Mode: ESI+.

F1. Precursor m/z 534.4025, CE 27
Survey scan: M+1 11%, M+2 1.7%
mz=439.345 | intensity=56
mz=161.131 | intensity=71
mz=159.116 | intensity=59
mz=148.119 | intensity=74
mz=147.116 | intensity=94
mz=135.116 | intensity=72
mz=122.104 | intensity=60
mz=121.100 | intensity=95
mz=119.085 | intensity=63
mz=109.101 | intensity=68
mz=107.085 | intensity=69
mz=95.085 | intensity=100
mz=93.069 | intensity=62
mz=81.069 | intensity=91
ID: Small ions: 95.085 C7H11+, 93.069 C7H9+. Retention time: 342 s.

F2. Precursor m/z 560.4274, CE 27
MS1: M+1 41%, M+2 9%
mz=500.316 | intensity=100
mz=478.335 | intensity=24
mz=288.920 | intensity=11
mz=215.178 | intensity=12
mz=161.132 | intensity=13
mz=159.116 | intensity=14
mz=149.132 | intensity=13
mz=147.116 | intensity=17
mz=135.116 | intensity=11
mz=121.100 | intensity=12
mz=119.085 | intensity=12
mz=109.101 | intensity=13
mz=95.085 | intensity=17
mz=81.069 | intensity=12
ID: Small ions: 161.132 C12H17+, 95.085 C7H11+, 81.069 C6H9+. Retention time: 342 s.

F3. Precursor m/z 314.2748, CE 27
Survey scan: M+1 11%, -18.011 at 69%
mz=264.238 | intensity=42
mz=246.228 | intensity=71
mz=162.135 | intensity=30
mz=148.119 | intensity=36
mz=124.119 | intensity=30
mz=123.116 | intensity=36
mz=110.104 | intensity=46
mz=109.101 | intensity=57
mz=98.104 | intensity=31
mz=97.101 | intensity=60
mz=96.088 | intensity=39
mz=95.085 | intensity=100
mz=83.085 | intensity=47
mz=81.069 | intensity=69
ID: The ion is C19H37O3+. Class: Fatty Acyls. What was isolated is the M+1 isotope of that ion. (p = 0.97). Retention time: 342 s.

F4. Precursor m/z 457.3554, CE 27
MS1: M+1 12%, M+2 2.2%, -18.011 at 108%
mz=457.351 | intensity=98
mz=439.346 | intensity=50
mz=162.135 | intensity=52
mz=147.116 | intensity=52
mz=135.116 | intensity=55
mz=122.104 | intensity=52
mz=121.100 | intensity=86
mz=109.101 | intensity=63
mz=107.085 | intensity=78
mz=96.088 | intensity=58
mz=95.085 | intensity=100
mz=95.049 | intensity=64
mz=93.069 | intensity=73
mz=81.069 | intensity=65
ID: Small ions: 109.101 C8H13+, 107.085 C8H11+, 95.085 C7H11+. Retention time: 342 s.

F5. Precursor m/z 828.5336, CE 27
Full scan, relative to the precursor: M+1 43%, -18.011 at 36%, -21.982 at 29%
mz=184.072 | intensity=100 | ion=C5H15NO4P+
mz=86.096 | intensity=4 | ion=C5H12N+
ID: [M+H]+ of C44H78NO11P; a weak lead is CCCCCC=CCC1C(=CC2OC2CCCC(=O)OC(COC(=O)CCCCCCCCCCCCCCC)COP(=O)([O-])OCC[N+](C)(C)C)C(=O)CC1O or something close to it. Class: Glycerophospholipids. (p = 0.51). Retention time: 343 s.
Candidates for C44H78NO11P [M+H]+, with the chance of each: CCCCCC=CCC1C(=CC2OC2CCCC(=O)OC(COC(=O)CCCCCCCCCCCCCCC)COP(=O)([O-])OCC[N+](C)(C)C)C(=O)CC1O (0.42) | CCCCCCC=CCCCCCCCC(=O)OCC(COP(=O)([O-])OCC[N+](C)(C)C)OC(=O)CCCC=CCC1C(O)CC(=O)C1C=CC(O)CCCCC (0.04) | CCCCCCC=CCCCCCCCC(=O)OC(COC(=O)CCCC=CCC1C(O)CC(=O)C1C=CC(O)CCCCC)COP(=O)([O-])OCC[N+](C)(C)C (0.04) | other (0.50)

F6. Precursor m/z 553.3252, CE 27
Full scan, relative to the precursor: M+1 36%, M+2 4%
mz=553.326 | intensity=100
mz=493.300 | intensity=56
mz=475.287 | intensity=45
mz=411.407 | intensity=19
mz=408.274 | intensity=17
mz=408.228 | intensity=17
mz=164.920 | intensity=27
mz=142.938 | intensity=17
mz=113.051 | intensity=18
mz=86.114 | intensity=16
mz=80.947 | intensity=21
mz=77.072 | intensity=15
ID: Ion formula probably C32H50KO5+. This ion alone may not settle the call. Retention time: 344 s.

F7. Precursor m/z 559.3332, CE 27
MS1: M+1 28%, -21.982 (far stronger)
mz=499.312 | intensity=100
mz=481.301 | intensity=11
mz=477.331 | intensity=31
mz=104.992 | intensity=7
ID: Losses from the precursor: C2H4O2 to 499.312. Candidate ion formulas, none certain: C29H48N2NaO7+, score 0.13. Retention time: 344 s.

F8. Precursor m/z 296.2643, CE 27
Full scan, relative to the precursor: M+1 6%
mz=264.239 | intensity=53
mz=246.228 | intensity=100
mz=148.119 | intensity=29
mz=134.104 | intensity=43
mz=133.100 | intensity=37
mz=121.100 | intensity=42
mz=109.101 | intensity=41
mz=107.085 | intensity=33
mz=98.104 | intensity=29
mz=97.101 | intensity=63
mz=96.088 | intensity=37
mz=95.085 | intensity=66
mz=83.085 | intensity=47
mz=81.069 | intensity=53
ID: Ion formula probably C19H35O2+. What was isolated is the M+1 isotope of that ion. Retention time: 345 s.

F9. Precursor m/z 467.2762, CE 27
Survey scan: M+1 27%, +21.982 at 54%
mz=213.126 | intensity=6 | ion=C15H17O+
mz=147.080 | intensity=5 | ion=C10H11O+
mz=133.100 | intensity=100 | ion=C10H13+
ID: Ion formula probably C29H39O5+. (p = 0.54). Retention time: 346 s.
Candidates for C29H40O6 [M+H-H2O]+, with the chance of each: CCCc1ccc(C2OC(C(O)CO)C3OC(c4ccc(CCC)cc4)OC(CCC)C3O2)cc1 (0.23) | other (0.77)

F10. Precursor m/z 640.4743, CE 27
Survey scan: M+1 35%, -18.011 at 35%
mz=293.209 | intensity=56 | ion=C18H29O3+
mz=277.214 | intensity=100 | ion=C18H29O2+
mz=223.132 | intensity=34 | ion=C13H19O3+
mz=151.111 | intensity=52 | ion=C10H15O+
mz=139.111 | intensity=67 | ion=C9H15O+
mz=133.100 | intensity=35 | ion=C10H13+
mz=125.095 | intensity=68 | ion=C8H13O+
mz=109.101 | intensity=45 | ion=C8H13+
mz=107.085 | intensity=42 | ion=C8H11+
mz=97.101 | intensity=42 | ion=C7H13+
mz=95.085 | intensity=55 | ion=C7H11+
mz=93.069 | intensity=36 | ion=C7H9+
mz=91.054 | intensity=38 | ion=C7H7+
mz=81.069 | intensity=55 | ion=C6H9+
ID: Ion formula probably C36H66NO8+. (p = 0.51). Retention time: 346 s.

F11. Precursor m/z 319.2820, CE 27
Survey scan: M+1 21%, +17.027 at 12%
mz=149.095 | intensity=23
mz=148.847 | intensity=21
mz=148.837 | intensity=19
mz=147.079 | intensity=39
mz=133.100 | intensity=100 | ion=C10H13+
mz=127.074 | intensity=15 | ion=C7H11O2+
mz=109.100 | intensity=19 | ion=C8H13+
mz=109.064 | intensity=27 | ion=C7H9O+
mz=103.075 | intensity=100 | ion=C5H11O2+
mz=97.101 | intensity=17 | ion=C7H13+
mz=85.101 | intensity=51 | ion=C6H13+
mz=85.064 | intensity=19 | ion=C5H9O+
mz=83.085 | intensity=20 | ion=C6H11+
mz=81.069 | intensity=26 | ion=C6H9+
ID: Ion formula probably C18H39O4+. (p = 0.62). Retention time: 347 s.

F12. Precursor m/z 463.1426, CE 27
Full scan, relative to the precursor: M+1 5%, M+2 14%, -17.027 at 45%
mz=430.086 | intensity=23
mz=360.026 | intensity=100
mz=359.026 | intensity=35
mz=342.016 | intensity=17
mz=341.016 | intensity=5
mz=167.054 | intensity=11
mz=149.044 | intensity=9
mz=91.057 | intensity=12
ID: Reads as siloxane background ion. This scan alone may not settle the call. (p = 0.93). Retention time: 347 s.

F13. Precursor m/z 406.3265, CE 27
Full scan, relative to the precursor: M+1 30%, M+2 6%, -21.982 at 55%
mz=406.326 | intensity=55 | ion=C23H45NNaO3+ precursor
mz=360.321 | intensity=100 | ion=C22H43NNaO+
mz=308.292 | intensity=5
mz=159.116 | intensity=5 | ion=C12H15+
mz=81.069 | intensity=5 | ion=C6H9+
ID: Ion formula probably C23H45NNaO3+. This scan alone may not settle the call. (p = 0.82). Retention time: 348 s.

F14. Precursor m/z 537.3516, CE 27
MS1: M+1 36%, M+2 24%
mz=537.352 | intensity=18 | ion=C32H50NaO5+ precursor
mz=477.331 | intensity=100 | ion=C30H46NaO3+
mz=459.320 | intensity=24
mz=447.320 | intensity=5
ID: Ion formula probably C32H50NaO5+. (p = 0.69). Retention time: 350 s.
Candidates for C32H50O5 [M+Na]+, with the chance of each: Alisol B 23-acetate, CC(=O)OC(CC(C)C1=C2CC(O)C3C4(C)CCC(=O)C(C)(C)C4CCC3(C)C2(C)CC1)C1OC1(C)C (0.37) | Integracide B, C=C(CCC(C)C1CC=C2C3=C(C(O)C(OC(C)=O)C21C)C1(C)CC(O)C(O)C(C)(C)C1CC3)C(C)C (0.09) | other (0.54)

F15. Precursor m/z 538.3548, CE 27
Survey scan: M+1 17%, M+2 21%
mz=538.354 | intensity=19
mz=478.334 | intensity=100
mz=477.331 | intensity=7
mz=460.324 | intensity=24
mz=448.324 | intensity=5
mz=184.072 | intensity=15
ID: Losses from the precursor: C2H4O2 to 478.334. Candidate ion formulas, none certain: C26H52NO10+, score 0.21. Retention time: 351 s.

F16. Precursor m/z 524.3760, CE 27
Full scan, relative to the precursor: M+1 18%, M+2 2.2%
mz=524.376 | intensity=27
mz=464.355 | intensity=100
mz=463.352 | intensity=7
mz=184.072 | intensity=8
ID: The ion is C32H52NaO4+. What was isolated is the M+1 isotope of that ion. Retention time: 351 s.

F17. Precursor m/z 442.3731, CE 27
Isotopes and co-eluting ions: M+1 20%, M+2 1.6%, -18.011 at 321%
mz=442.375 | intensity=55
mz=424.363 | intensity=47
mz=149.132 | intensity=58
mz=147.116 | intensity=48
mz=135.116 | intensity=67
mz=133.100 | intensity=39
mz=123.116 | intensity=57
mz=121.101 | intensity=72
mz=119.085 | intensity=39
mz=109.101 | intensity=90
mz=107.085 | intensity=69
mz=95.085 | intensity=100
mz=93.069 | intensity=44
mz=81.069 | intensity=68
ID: The ion is C30H49O2+. Class: Prenol lipids. What was isolated is the M+1 isotope of that ion. (p = 0.98). Retention time: 352 s.

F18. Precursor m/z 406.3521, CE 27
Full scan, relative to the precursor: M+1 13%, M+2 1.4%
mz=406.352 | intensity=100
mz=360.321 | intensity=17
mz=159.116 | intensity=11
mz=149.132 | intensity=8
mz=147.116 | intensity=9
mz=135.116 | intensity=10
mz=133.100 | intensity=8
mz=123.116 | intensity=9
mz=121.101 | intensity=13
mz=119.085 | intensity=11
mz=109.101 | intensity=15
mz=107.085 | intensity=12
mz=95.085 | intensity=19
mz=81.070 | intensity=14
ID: Ion formula probably C30H45+. What was isolated is the M+1 isotope of that ion. (p = 0.75). Retention time: 352 s.

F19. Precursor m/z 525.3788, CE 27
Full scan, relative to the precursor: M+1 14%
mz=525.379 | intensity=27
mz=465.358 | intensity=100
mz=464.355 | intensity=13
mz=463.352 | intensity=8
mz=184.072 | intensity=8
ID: Ion formula probably C32H52NaO4+. What was isolated is the M+2 isotope of that ion. Retention time: 353 s.

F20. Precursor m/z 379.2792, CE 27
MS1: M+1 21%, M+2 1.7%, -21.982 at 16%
mz=379.279 | intensity=100 | ion=C21H40NaO4+ precursor
mz=229.193 | intensity=2
mz=175.147 | intensity=2 | ion=C13H19+
mz=173.131 | intensity=3
mz=163.147 | intensity=3 | ion=C12H19+
mz=161.131 | intensity=2 | ion=C12H17+
mz=149.131 | intensity=3 | ion=C11H17+
mz=147.116 | intensity=2 | ion=C11H15+
mz=123.116 | intensity=2 | ion=C9H15+
mz=121.100 | intensity=3 | ion=C9H13+
mz=109.101 | intensity=3 | ion=C8H13+
mz=107.085 | intensity=2 | ion=C8H11+
mz=95.085 | intensity=4 | ion=C7H11+
mz=81.069 | intensity=2 | ion=C6H9+
ID: Tentatively the lipid MG 18:1 (C21H40O4, [M+Na]+). This ion alone may not settle the call. (p = 0.60). Retention time: 353 s.

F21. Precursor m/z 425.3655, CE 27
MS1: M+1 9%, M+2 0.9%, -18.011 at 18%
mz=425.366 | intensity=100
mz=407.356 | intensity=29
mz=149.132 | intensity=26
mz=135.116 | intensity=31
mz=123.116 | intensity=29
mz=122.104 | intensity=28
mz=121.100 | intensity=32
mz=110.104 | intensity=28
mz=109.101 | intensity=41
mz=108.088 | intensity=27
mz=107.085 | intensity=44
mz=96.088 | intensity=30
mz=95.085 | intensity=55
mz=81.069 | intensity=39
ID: Small ions: 109.101 C8H13+, 95.085 C7H11+, 81.069 C6H9+. Candidate ion formulas, none certain: C26H49O4+, score 0.40. Retention time: 353 s.

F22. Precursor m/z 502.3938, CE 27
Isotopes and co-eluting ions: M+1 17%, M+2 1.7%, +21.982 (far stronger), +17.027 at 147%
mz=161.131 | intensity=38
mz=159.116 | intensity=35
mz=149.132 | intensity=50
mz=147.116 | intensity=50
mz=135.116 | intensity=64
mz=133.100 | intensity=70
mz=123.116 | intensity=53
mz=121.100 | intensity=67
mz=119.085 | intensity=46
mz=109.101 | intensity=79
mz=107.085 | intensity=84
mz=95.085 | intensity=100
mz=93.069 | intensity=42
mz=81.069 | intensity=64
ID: Ion formula probably C32H53O4+. Class: Prenol lipids. What was isolated is the M+1 isotope of that ion. (p = 0.89). Retention time: 354 s.

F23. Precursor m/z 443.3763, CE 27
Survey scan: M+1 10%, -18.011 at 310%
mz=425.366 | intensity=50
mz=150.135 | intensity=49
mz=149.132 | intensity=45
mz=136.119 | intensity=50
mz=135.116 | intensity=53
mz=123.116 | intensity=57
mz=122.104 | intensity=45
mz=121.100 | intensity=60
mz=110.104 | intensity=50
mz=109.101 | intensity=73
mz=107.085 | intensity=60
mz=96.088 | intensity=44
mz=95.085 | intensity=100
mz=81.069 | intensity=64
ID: Ion formula probably C30H49O2+. What was isolated is the M+2 isotope of that ion. (p = 0.69). Retention time: 354 s.

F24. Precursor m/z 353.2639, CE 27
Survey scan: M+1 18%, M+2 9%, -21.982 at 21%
mz=353.263 | intensity=100 | ion=C19H38NaO4+ precursor
mz=237.111 | intensity=29
mz=163.147 | intensity=25 | ion=C12H19+
mz=161.132 | intensity=29 | ion=C12H17+
mz=159.116 | intensity=26 | ion=C12H15+
mz=149.132 | intensity=39 | ion=C11H17+
mz=147.116 | intensity=26 | ion=C11H15+
mz=135.116 | intensity=26 | ion=C10H15+
mz=123.116 | intensity=35 | ion=C9H15+
mz=121.101 | intensity=28 | ion=C9H13+
mz=109.101 | intensity=55 | ion=C8H13+
mz=107.085 | intensity=31 | ion=C8H11+
mz=95.085 | intensity=57 | ion=C7H11+
mz=81.069 | intensity=38 | ion=C6H9+
ID: Ion formula probably C19H38NaO4+. This scan alone may not settle the call. (p = 0.69). Retention time: 355 s.

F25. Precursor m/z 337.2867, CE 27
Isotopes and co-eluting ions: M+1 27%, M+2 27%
mz=337.287 | intensity=100 | ion=C25H37+ precursor
mz=213.162 | intensity=26 | ion=C16H21+
mz=199.147 | intensity=19 | ion=C15H19+
mz=161.132 | intensity=19 | ion=C12H17+
mz=159.116 | intensity=26 | ion=C12H15+
mz=147.116 | intensity=23 | ion=C11H15+
mz=135.116 | intensity=20 | ion=C10H15+
mz=133.100 | intensity=19 | ion=C10H13+
mz=121.100 | intensity=22 | ion=C9H13+
mz=119.085 | intensity=20 | ion=C9H11+
mz=109.101 | intensity=26 | ion=C8H13+
mz=107.085 | intensity=23 | ion=C8H11+
mz=95.085 | intensity=32 | ion=C7H11+
mz=81.069 | intensity=23 | ion=C6H9+
ID: Ion formula probably C25H37+. (p = 0.53). Retention time: 355 s.

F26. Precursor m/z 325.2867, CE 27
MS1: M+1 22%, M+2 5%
mz=325.287 | intensity=100 | ion=C24H37+ precursor
mz=215.178 | intensity=31 | ion=C16H23+
mz=201.162 | intensity=31 | ion=C15H21+
mz=187.147 | intensity=25 | ion=C14H19+
mz=175.147 | intensity=43 | ion=C13H19+
mz=173.131 | intensity=27 | ion=C13H17+
mz=161.131 | intensity=26 | ion=C12H17+
mz=159.116 | intensity=27 | ion=C12H15+
mz=149.132 | intensity=25 | ion=C11H17+
mz=121.100 | intensity=34 | ion=C9H13+
mz=109.101 | intensity=37 | ion=C8H13+
mz=107.085 | intensity=27 | ion=C8H11+
mz=95.085 | intensity=44 | ion=C7H11+
mz=81.069 | intensity=29 | ion=C6H9+
ID: The ion is C24H37+. This scan alone may not settle the call. (p = 0.91). Retention time: 355 s.

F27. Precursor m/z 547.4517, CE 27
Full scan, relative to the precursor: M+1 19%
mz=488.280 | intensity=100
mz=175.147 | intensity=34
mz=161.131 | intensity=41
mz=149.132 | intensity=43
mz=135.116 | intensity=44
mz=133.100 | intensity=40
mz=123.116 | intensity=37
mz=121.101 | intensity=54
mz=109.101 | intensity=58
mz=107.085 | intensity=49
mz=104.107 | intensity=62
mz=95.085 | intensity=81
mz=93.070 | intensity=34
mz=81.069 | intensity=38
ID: Small ions: 149.132 C11H17+, 135.116 C10H15+, 123.116 C9H15+, 121.101 C9H13+, 109.101 C8H13+, 107.085 C8H11+, 104.107 C5H14NO+, 95.085 C7H11+, 93.070 C7H9+, 81.069 C6H9+. Retention time: 355 s.

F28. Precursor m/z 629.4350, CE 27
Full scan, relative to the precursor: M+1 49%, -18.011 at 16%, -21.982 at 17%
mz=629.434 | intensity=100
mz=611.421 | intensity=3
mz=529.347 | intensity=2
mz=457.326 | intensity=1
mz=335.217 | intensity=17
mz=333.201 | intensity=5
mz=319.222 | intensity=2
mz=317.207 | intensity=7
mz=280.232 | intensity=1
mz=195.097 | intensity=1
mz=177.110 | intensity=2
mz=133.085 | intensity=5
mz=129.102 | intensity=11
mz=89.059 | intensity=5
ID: Losses from the precursor: H2O to 611.421. Candidate ion formulas, none certain: C33H61N2O9+, score 0.69. The first would be C33H60N2O9 as [M+H]+. Under C33H61N2O9+: assigned ions: 611.421 C33H59N2O8+, 457.326 C24H45N2O6+, 319.222 C15H31N2O5+, 195.097 C6H15N2O5+, 129.102 C6H13N2O+. Retention time: 355 s.

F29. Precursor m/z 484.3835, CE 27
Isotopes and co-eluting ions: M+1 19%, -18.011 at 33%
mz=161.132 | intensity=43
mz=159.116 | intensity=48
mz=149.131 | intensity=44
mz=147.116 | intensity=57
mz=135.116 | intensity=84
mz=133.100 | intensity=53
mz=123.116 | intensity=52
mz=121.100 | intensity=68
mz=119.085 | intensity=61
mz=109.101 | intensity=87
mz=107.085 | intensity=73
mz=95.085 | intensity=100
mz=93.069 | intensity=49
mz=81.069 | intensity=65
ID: Ion C32H51O3+, likely [M+H]+ of C32H50O3; structure open. Class: Prenol lipids. What was isolated is the M+1 isotope of that ion. (p = 0.85). Retention time: 356 s.

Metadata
Organism: Helicoverpa armigera
Mass spectrometer: Thermo Fusion Tribrid Orbitrap
Treatment: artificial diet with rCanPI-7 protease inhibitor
Time: late response (48 h)
Method: positive mode
Medium: artificial diet
Material: whole larvae
Run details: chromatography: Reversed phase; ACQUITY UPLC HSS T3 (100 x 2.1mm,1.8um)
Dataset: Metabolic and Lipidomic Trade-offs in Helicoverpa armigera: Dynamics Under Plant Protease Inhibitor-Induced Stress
